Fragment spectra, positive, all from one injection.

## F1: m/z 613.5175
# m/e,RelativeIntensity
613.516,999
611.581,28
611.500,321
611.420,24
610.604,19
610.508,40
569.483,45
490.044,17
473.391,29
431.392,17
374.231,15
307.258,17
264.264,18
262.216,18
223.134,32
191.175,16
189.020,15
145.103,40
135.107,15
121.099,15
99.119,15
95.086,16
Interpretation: Tentative composition C40H69O4+. A better scan would help confirm this. Elutes at 865 s.

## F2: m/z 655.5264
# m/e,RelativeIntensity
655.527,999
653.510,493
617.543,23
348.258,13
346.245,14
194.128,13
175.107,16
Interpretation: Tentative composition C40H72NaO5+. A better scan would help confirm this. Elutes at 869 s.

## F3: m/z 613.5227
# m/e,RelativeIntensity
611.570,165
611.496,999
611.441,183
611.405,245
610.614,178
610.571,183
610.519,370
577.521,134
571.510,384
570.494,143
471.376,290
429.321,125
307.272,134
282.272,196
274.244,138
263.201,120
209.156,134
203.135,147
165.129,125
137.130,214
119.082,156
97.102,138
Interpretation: Tentative composition C40H69O4+. A better scan would help confirm this. Elutes at 855 s.

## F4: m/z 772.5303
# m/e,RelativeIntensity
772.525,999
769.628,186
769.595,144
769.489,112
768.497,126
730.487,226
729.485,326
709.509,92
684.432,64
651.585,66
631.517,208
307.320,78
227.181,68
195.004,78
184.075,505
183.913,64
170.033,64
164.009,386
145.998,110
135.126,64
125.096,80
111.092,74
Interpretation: Tentative composition C43H76NNaO7P+. A better scan would help confirm this. Confidence 0.72. Elutes at 842 s.
Assigned peaks: 125.096 C8H13O+ | 145.998 C2H6NNaO3P+ | 184.075 C12H10NO+ | 227.181 C17H23+ | 684.432 C38H64NNaO6P+ loss of C5H12O | 729.485 C41H71NaO7P+ loss of C2H5N | 772.525 precursor

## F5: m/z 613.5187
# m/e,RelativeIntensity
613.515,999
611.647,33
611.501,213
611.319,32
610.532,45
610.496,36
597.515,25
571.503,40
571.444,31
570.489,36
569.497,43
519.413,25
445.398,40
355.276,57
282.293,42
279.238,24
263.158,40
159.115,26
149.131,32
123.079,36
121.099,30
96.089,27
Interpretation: Tentative composition C40H69O4+. A better scan would help confirm this. Elutes at 862 s.

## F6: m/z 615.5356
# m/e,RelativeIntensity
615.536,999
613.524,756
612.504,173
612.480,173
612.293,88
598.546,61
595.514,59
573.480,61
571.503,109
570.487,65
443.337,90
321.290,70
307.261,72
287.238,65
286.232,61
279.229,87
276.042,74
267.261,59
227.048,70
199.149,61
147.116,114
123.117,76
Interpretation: Tentative composition C40H71O4+. A better scan would help confirm this. Elutes at 845 s.

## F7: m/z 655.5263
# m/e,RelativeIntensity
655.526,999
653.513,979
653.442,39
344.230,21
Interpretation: Tentative composition C40H72NaO5+. A better scan would help confirm this. Elutes at 861 s.

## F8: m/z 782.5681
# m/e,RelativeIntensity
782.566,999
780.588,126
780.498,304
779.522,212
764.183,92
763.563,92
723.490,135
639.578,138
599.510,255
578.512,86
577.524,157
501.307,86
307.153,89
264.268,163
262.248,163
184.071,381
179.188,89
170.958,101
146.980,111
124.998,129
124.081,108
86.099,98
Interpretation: C44H81NO8P+; most likely C44H80NO8P as [M+H]+. No structure assigned. Elutes at 859 s.

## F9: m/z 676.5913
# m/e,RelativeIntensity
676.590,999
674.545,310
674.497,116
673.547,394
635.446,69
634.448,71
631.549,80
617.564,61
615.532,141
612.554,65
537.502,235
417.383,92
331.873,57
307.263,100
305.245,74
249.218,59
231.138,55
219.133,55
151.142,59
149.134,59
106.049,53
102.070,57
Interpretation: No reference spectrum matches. No formula scored well. By mass alone: 106.049 C3H8NO3+. Elutes at 845 s.

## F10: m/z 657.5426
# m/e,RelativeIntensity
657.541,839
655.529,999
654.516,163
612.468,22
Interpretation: Tentative composition C40H74NaO5+. A better scan would help confirm this. Elutes at 870 s.

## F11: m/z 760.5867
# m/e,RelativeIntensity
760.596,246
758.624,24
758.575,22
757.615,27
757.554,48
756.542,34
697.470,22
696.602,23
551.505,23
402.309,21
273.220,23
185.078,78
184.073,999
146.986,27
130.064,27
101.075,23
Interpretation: C42H83NO8P+; most likely C42H82NO8P as [M+H]+. No structure assigned. Likely class: Glycerophospholipids. Confidence 0.98. Elutes at 846 s.
Assigned peaks: 184.073 C5H15NO4P+

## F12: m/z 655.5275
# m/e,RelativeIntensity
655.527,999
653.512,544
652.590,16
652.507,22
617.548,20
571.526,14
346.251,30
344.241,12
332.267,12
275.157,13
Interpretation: Tentative composition C40H72NaO5+. A better scan would help confirm this. Elutes at 868 s.

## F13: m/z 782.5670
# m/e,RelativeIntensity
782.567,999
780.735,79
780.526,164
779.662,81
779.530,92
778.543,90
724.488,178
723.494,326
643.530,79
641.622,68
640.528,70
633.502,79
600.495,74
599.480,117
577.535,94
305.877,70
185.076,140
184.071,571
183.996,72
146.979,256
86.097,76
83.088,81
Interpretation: C44H81NO8P+; most likely C44H80NO8P as [M+H]+. No structure assigned. Likely class: Glycerophospholipids. Confidence 0.74. Elutes at 869 s.
Assigned peaks: 86.097 C5H12N+ | 184.071 C5H15NO4P+ | 600.495 C38H66NO4+ | 643.530 C41H71O5+ | 723.494 C41H72O8P+ loss of C3H9N | 724.488 C40H71NO8P+ loss of C4H10 | 782.567 precursor

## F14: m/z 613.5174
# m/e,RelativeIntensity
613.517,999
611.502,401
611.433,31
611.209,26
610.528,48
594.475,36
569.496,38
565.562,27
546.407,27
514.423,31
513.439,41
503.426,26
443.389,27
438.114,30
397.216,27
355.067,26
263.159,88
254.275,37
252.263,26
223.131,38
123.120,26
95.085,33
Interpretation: Tentative composition C40H69O4+. A better scan would help confirm this. Elutes at 863 s.

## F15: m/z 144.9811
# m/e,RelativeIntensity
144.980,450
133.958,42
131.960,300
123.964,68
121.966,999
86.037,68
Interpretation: Likely inorganic or metal-containing ion. Confidence 0.80. Elutes at 870 s.

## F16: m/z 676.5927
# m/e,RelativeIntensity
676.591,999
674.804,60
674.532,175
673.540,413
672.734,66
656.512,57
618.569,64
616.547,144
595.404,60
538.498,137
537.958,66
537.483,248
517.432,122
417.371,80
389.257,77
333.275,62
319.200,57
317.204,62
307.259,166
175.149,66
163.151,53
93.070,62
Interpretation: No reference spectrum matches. No formula scored well. By mass alone: 93.070 C7H9+. Elutes at 844 s.

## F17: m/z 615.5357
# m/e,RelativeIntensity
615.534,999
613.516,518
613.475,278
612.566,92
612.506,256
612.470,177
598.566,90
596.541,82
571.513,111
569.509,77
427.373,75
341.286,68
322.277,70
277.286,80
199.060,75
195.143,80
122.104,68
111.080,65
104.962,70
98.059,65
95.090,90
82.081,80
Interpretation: Tentative composition C40H71O4+. A better scan would help confirm this. Elutes at 856 s.

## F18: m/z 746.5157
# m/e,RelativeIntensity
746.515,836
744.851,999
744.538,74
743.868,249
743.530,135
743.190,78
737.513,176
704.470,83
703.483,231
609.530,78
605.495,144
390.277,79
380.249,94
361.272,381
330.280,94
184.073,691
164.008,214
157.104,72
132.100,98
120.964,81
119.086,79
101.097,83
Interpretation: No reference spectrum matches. No formula scored well. Mass differences fit C2H8NO4P to 605.495. By mass alone: 119.086 C9H11+, 101.097 C6H13O+. Elutes at 844 s.

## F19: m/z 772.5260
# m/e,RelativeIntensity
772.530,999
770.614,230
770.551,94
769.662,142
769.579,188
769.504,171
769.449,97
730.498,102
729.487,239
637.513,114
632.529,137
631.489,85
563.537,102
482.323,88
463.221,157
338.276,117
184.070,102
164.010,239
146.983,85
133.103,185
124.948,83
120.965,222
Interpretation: Tentative composition C43H76NNaO7P+. A better scan would help confirm this. Elutes at 847 s.

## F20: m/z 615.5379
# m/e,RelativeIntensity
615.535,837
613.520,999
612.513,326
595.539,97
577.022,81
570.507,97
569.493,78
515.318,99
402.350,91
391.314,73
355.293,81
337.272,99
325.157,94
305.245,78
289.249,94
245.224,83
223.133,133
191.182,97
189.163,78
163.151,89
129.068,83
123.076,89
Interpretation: Tentative composition C40H71O4+. A better scan would help confirm this. Elutes at 850 s.

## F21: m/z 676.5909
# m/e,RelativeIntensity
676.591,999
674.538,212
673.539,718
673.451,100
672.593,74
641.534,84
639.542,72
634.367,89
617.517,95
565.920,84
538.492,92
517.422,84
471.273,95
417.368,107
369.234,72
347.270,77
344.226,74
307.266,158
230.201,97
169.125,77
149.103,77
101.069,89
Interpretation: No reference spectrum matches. No formula scored well. Mass differences fit C3H9N to 617.517. By mass alone: 101.069 C4H9N2O+. Elutes at 843 s.

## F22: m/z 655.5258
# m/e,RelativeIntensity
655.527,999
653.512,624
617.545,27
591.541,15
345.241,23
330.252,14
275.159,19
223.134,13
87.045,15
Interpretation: Tentative composition C40H72NaO5+. Elutes at 867 s.

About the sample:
Organism: Mus musculus
Acquired on: maXis
Preparation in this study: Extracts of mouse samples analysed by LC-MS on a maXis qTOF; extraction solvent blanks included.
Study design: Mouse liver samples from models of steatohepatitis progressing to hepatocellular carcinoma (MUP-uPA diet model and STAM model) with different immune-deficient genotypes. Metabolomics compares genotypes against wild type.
Genotype: wild type
Model: MUP-uPA
Dataset: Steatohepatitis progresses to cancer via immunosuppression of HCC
Tags: HCC, NAFLD, NASH
Repository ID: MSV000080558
